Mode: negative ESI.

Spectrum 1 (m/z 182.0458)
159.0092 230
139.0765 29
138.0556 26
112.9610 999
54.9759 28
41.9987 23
Best ion formula, uncertain: C8H8NO4-. Another ion of the same compound would help confirm this. Much of the strong signal is not assigned to this ion. The spectrum may be mixed. RT = 9.1 min CE 30.

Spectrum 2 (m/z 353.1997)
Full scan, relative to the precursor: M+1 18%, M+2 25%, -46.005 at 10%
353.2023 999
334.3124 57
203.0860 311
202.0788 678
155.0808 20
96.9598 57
Likely copper adduct ion: CuC16H36NO3-. Estimated probability 0.57. RT = 9.2 min CE 30.

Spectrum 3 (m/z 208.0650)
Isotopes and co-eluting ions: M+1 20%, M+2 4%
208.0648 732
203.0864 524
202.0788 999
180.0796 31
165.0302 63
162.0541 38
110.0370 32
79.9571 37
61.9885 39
Best ion formula, uncertain: C7H14NO4S-. Much of the strong signal is not assigned to this ion. RT = 9.2 min CE 30.

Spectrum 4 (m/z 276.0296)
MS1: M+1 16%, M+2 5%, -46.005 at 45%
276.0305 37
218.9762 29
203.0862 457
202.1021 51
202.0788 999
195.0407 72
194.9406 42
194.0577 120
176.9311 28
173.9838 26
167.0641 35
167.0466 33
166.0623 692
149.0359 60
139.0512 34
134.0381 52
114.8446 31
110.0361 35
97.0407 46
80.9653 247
Best ion formula, uncertain: C8H10N3O6S-. Much of the strong signal is not assigned to this ion. RT = 9.2 min CE 30.

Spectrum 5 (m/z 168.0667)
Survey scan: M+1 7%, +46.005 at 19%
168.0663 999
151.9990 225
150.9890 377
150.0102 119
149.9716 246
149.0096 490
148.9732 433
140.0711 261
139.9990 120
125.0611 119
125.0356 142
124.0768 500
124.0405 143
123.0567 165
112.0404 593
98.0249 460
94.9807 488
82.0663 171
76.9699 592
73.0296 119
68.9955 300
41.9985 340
Best ion formula, uncertain: C8H10NO3-. A better scan would help confirm this. RT = 9.1 min CE 30.

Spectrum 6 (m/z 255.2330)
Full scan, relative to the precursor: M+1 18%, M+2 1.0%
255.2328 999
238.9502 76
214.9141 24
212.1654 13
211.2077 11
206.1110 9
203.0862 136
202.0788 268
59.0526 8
Likely formula C16H32O2 ([M-H]-, ion C16H31O2-). RT = 9.2 min CE 30.

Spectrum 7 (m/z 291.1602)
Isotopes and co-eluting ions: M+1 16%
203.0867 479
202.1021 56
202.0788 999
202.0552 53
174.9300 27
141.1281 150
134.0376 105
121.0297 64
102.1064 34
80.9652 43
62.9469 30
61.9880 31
Likely formula C17H24O4 ([M-H]-, ion C17H23O4-). RT = 9.1 min CE 30.

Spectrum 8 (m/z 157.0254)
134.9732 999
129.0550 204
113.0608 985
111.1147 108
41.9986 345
Composition C5H5N2O4-; not identified further. A better scan would help confirm this. The spectrum may be mixed. RT = 9.1 min CE 30.

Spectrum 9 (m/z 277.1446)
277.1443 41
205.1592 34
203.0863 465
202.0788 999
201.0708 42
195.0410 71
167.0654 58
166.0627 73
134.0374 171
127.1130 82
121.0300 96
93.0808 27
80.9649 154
Composition C16H21O4-; not identified further. The spectrum may be mixed. RT = 9.2 min CE 30.

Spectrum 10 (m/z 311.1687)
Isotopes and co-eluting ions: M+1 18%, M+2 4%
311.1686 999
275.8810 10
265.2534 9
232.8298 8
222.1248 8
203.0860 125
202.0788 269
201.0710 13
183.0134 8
Best ion formula, uncertain: C17H27O3S-. RT = 9.2 min CE 30.

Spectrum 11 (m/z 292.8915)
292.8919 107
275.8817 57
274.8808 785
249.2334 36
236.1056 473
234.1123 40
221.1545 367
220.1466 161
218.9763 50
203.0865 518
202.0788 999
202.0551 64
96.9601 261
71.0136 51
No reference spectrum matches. No formula scored well. Neutral losses: H2O to 274.8808. Small ions: 71.0136 C3H3O2-. The spectrum may be mixed. RT = 9.2 min CE 30.

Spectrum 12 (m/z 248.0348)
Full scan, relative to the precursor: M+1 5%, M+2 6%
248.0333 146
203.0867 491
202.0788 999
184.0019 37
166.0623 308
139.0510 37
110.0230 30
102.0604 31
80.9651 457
Best ion formula, uncertain: C7H10N3O5S-. Much of the strong signal is not assigned to this ion. RT = 9.2 min CE 30.

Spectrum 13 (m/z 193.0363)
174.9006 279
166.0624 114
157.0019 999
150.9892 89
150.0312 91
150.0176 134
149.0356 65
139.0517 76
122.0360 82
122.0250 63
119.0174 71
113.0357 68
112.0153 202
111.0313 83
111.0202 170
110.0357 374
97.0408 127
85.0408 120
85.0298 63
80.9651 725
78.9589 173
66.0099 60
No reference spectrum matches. No formula scored well. Small ions: 150.0312 C6H4N3O2-, 122.0360 C5H4N3O-, 113.0357 C4H5N2O2-, 111.0202 C4H3N2O2-, 110.0357 C4H4N3O-, 97.0408 C4H5N2O-, 85.0408 C3H5N2O-, 85.0298 C4H5O2-. The spectrum may be mixed. RT = 9.2 min CE 30.

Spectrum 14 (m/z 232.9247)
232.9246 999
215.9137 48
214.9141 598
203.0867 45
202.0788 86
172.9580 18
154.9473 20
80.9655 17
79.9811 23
Reads as inorganic or metal-containing ion. Estimated probability 0.80. RT = 9.2 min CE 30.

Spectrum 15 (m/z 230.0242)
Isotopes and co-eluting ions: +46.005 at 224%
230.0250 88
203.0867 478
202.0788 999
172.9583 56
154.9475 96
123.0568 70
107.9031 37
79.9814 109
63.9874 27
Composition C7H8N3O4S-; not identified further. Much of the strong signal is not assigned to this ion. RT = 9.2 min CE 30.

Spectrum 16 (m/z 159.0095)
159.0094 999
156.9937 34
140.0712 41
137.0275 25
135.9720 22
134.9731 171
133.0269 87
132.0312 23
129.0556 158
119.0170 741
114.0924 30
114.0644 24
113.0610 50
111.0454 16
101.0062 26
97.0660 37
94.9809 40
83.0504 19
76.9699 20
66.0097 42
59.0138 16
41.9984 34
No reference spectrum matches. No formula scored well. The spectrum may be mixed. RT = 9.2 min CE 30.

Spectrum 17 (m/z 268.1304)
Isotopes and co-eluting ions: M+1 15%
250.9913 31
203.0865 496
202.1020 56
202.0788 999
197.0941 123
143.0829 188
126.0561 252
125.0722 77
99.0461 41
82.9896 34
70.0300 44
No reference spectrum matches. No formula scored well. Small ions: 143.0829 C6H11N2O2-, 126.0561 C6H8NO2-, 125.0722 C6H9N2O-. RT = 9.2 min CE 30.

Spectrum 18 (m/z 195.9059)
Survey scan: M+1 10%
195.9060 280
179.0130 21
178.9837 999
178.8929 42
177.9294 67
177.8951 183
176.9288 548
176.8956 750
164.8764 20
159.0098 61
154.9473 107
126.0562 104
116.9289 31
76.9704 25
Reads as inorganic or metal-containing ion. Estimated probability 0.80. RT = 9.1 min CE 30.

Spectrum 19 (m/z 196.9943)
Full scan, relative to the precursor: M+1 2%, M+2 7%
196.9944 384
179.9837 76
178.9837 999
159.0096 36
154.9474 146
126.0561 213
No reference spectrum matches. Tentative formulas, best first: C5H9O4S2- (score 0.59, explains 48%). The first would be C5H10O4S2 as [M-H]-. If C5H9O4S2-: assigned ions: 178.9837 C5H7O3S2-, 154.9474 C2H3O4S2-. Neutral losses: H2O to 178.9837, C3H6 to 154.9474. RT = 9.1 min CE 30.

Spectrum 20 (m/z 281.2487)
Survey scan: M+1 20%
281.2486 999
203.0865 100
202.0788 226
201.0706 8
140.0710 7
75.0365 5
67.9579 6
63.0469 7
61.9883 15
Composition C18H33O2-; not identified further. RT = 9.2 min CE 30.

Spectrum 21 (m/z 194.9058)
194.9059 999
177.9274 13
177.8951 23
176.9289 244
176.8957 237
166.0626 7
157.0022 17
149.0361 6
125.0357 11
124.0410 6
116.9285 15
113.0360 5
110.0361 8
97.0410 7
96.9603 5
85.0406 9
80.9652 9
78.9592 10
Reads as inorganic or metal-containing ion. Estimated probability 0.80. RT = 9.2 min CE 30.

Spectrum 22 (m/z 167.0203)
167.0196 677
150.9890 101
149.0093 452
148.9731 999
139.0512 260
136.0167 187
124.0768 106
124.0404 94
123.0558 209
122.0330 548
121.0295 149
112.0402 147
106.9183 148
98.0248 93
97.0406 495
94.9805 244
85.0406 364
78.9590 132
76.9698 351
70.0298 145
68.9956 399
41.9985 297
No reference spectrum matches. No formula scored well. Neutral losses: H2O to 149.0093. Small ions: 112.0402 C5H6NO2-, 98.0248 C4H4NO2-. The spectrum may be mixed. RT = 9.2 min CE 30.

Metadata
Acquired on: Thermo Orbitrap Exploris 120
Run type: pooled QC
Run details: material: Tumor cells; chromatography: HILIC; ACQUITY UPLC BEH Amide (150 x 2.1 mm, 1.7 μm)
Dataset: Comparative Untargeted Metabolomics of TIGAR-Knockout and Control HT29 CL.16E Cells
